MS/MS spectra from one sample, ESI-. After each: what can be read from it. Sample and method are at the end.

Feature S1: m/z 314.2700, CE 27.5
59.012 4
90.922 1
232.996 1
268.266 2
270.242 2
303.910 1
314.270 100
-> Composition C18H36NO3-; not identified further.

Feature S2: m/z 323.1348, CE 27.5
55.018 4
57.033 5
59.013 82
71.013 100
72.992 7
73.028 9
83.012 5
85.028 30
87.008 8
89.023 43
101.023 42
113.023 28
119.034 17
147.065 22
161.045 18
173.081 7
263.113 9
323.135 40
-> Best ion formula, uncertain: C13H23O9-. The call may need more than this one scan.

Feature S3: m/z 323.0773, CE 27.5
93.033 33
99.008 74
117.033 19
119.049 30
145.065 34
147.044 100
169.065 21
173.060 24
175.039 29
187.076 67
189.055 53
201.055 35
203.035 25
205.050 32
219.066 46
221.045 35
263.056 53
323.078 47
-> Composition C15H15O8-; not identified further. (p = 1.00).
Peak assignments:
- m/z 145.065 C10H9O- (C5H6O7 lost)
- m/z 169.065 C12H9O- (C3H6O7 lost)
- m/z 173.060 C11H9O2- (C4H6O6 lost)
- m/z 175.039 C10H7O3- (C5H8O5 lost)
- m/z 187.076 C12H11O2- (C3H4O6 lost)
- m/z 189.055 C11H9O3- (C4H6O5 lost)
- m/z 201.055 C12H9O3- (C3H6O5 lost)
- m/z 203.035 C11H7O4- (C4H8O4 lost)
- m/z 205.050 C11H9O4- (C4H6O4 lost)
- m/z 219.066 C12H11O4- (C3H4O4 lost)
- m/z 221.045 C11H9O5- (C4H6O3 lost)
- m/z 263.056 C13H11O6- (C2H4O2 lost)
- m/z 323.078 precursor

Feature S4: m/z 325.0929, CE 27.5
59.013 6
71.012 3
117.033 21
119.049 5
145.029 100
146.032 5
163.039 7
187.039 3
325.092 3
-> Best ion formula, uncertain: C15H17O8-. The call may need more than this one scan.

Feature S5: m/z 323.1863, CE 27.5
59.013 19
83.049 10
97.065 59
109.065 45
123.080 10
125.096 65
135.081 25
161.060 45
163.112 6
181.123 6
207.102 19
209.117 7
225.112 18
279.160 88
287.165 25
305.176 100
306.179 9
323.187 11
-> Best ion formula, uncertain: C18H27O5-. The call may need more than this one scan. (p = 0.60).
Peak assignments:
- m/z 135.081 C9H11O- (C9H16O4 lost)
- m/z 181.123 C11H17O2- (C7H10O3 lost)
- m/z 207.102 C12H15O3- (C6H12O2 lost)
- m/z 209.117 C12H17O3- (C6H10O2 lost)
- m/z 225.112 C12H17O4- (C6H10O lost)
- m/z 279.160 C16H23O4- (C2H4O lost)
- m/z 287.165 C18H23O3- (2 H2O lost)
- m/z 305.176 C18H25O4- (H2O lost)
- m/z 323.187 precursor

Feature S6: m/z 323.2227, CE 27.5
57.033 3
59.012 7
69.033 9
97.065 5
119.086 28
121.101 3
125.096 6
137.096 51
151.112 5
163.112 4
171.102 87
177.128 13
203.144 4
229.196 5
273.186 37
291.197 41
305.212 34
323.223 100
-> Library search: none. Formula: undetermined. Precursor loses H2O to 305.212, CH4O to 291.197.

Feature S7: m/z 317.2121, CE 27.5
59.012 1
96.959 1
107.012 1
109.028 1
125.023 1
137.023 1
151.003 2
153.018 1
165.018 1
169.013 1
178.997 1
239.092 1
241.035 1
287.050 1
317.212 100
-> Best ion formula, uncertain: C20H29O3-.

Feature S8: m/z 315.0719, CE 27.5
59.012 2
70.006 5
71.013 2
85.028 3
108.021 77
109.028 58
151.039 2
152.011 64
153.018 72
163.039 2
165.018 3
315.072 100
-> Best ion formula, uncertain: C13H15O9-. The call may need more than this one scan.

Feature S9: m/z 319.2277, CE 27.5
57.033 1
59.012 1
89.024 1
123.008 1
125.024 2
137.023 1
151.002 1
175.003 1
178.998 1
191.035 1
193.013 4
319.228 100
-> Likely formula C20H32O3 ([M-H]-, ion C20H31O3-).

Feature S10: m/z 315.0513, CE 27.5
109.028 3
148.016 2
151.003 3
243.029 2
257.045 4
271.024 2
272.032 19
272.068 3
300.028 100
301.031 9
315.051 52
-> [M-H]- of C16H12O7; probably Isorhamnetin, COc1cc(-c2oc3cc(O)cc(O)c3c(=O)c2O)ccc1O or a near isomer. (p = 0.78).
Peak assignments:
- m/z 257.045 C14H9O5- (C2H2O2 lost)
- m/z 272.032 C14H8O6-•
- m/z 300.028 C15H8O7-•
- m/z 315.051 precursor
Chance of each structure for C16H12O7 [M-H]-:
- 0.35 Isorhamnetin, COc1cc(-c2oc3cc(O)cc(O)c3c(=O)c2O)ccc1O
- 0.14 Tamarixetin, COc1ccc(-c2oc3cc(O)cc(O)c3c(=O)c2O)cc1O
- 0.03 3-O-methylquercetin, COc1c(-c2ccc(O)c(O)c2)oc2cc(O)cc(O)c2c1=O
- 0.48 none of these

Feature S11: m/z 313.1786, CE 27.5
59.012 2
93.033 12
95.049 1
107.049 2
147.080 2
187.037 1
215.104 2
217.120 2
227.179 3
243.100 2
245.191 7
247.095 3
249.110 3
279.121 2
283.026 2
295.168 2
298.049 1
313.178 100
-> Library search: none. Formula: undetermined. Precursor loses H2O to 295.168, C3H2O3 to 227.179.

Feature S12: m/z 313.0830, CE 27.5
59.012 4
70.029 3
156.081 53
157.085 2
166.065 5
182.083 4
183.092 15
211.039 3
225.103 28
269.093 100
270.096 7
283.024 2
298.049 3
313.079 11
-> Likely formula C16H14N2O5 ([M-H]-, ion C16H13N2O5-). (p = 0.83).
Peak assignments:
- m/z 166.065 C12H8N- (C4H5NO5 lost)
- m/z 183.092 C12H11N2- (C4H2O5 lost)
- m/z 225.103 C14H13N2O- (C2O4 lost)
- m/z 269.093 C15H13N2O3- (CO2 lost)

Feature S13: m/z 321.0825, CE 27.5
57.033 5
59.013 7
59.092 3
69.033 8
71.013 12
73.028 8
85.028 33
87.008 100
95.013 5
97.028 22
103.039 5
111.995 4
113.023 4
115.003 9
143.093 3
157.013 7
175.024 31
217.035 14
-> Best ion formula, uncertain: C12H17O10-. The call may need more than this one scan.

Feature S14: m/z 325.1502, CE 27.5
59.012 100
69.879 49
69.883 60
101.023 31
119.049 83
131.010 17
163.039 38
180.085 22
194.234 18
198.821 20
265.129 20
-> Best ion formula, uncertain: C13H25O9-.

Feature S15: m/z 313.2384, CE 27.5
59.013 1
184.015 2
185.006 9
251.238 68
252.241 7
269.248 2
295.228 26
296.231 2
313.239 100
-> Tentatively the lipid FA 18:1;O2 (C18H34O4, [M-H]-). (p = 0.51).
Peak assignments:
- m/z 251.238 C17H31O- (CH2O3 lost)
- m/z 295.228 C18H31O3- (H2O lost)
- m/z 313.239 precursor

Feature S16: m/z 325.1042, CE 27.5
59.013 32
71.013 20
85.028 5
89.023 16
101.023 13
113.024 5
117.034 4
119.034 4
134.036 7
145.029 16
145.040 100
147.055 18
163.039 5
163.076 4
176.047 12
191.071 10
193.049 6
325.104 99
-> Best ion formula, uncertain: C14H17N2O7-.

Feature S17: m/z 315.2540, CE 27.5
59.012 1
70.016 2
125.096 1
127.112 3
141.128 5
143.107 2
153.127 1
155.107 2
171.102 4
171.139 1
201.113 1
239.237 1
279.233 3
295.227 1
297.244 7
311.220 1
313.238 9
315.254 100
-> [M-H]- of C18H36O4; probably 9,10-Dihydroxystearic acid, CCCCCCCCC(O)C(O)CCCCCCCC(=O)O or a near isomer. (p = 0.81).
Peak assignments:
- m/z 141.128 C9H17O- (C9H18O3 lost)
- m/z 155.107 C9H15O2- (C9H20O2 lost)
- m/z 171.102 C9H15O3- (C9H20O lost)
- m/z 171.139 C10H19O2- (C8H16O2 lost)
- m/z 201.113 C10H17O4- (C8H18 lost)
- m/z 279.233 C18H31O2- (2 H2O lost)
- m/z 297.244 C18H33O3- (H2O lost)
- m/z 315.254 precursor
Chance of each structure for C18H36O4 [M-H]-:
- 0.81 9,10-Dihydroxystearic acid, CCCCCCCCC(O)C(O)CCCCCCCC(=O)O
- 0.03 10,11-dihydroxy stearic acid, CCCCCCCC(O)C(O)CCCCCCCCC(=O)O
- 0.16 none of these

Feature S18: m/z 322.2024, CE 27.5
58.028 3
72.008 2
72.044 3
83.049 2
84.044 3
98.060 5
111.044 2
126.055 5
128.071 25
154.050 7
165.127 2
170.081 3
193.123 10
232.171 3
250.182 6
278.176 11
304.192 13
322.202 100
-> Likely formula C18H29NO4 ([M-H]-, ion C18H28NO4-). (p = 0.79).
Peak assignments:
- m/z 154.050 C7H8NO3- (C11H20O lost)
- m/z 193.123 C12H17O2- (C6H11NO2 lost)
- m/z 232.171 C15H22NO- (C3H6O3 lost)
- m/z 250.182 C15H24NO2- (C3H4O2 lost)
- m/z 278.176 C16H24NO3- (C2H4O lost)
- m/z 304.192 C18H26NO3- (H2O lost)
- m/z 322.202 precursor

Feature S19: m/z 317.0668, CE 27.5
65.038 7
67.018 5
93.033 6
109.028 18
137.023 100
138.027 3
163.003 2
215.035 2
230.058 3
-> Likely formula C16H14O7 ([M-H]-, ion C16H13O7-).

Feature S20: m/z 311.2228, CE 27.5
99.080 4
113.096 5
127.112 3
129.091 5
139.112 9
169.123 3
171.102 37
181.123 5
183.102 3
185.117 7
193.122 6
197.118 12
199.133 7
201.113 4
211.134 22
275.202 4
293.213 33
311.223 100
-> Best ion formula, uncertain: C18H31O4-. The call may need more than this one scan. (p = 0.77).
Peak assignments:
- m/z 169.123 C10H17O2- (C8H14O2 lost)
- m/z 171.102 C9H15O3- (C9H16O lost)
- m/z 181.123 C11H17O2- (C7H14O2 lost)
- m/z 185.117 C10H17O3- (C8H14O lost)
- m/z 197.118 C11H17O3- (C7H14O lost)
- m/z 201.113 C10H17O4- (C8H14 lost)
- m/z 211.134 C12H19O3- (C6H12O lost)
- m/z 275.202 C18H27O2- (2 H2O lost)
- m/z 293.213 C18H29O3- (H2O lost)
- m/z 311.223 precursor

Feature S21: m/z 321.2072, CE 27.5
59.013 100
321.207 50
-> Likely formula C19H30O4 ([M-H]-, ion C19H29O4-).

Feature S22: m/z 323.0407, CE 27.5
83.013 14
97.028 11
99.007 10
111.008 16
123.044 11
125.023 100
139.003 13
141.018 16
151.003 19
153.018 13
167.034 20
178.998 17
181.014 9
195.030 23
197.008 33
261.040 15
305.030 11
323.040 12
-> Composition C14H11O9-; not identified further.

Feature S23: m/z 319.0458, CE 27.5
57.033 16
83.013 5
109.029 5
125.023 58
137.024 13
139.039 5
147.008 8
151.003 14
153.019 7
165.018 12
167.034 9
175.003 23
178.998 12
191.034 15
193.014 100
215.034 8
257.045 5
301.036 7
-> Best ion formula, uncertain: C15H11O8-. The call may need more than this one scan. (p = 0.64).
Peak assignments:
- m/z 137.024 C7H5O3- (C8H6O5 lost)
- m/z 139.039 C7H7O3- (C8H4O5 lost)
- m/z 153.019 C7H5O4- (C8H6O4 lost)
- m/z 191.034 C10H7O4- (C5H4O4 lost)
- m/z 193.014 C9H5O5- (C6H6O3 lost)
- m/z 215.034 C12H7O4- (C3H4O4 lost)
- m/z 257.045 C14H9O5- (CH2O3 lost)
- m/z 301.036 C15H9O7- (H2O lost)

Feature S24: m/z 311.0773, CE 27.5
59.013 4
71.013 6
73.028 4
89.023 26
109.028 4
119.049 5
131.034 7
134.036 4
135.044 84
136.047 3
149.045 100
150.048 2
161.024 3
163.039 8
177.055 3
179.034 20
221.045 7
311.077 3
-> Best ion formula, uncertain: C14H15O8-. The call may need more than this one scan.

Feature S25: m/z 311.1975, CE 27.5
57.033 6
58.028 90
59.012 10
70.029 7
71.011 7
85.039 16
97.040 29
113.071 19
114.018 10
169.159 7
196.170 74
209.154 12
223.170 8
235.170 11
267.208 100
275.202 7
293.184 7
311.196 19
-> Likely formula C16H28N2O4 ([M-H]-, ion C16H27N2O4-). (p = 0.81).
Peak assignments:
- m/z 113.071 C5H9N2O- (C11H18O3 lost)
- m/z 169.159 C11H21O- (C5H6N2O3 lost)
- m/z 196.170 C12H22NO- (C4H5NO3 lost)
- m/z 209.154 C13H21O2- (C3H6N2O2 lost)
- m/z 223.170 C14H23O2- (C2H4N2O2 lost)
- m/z 235.170 C15H23O2- (CH4N2O2 lost)
- m/z 267.208 C15H27N2O2- (CO2 lost)
- m/z 311.196 precursor

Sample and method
Species named by the depositors: Indigofera bungeana
Mass spectrometer: Q Exactive
Data set: Reference metabolome of Indigofera bungeana, several tissues, redundant spectra removed
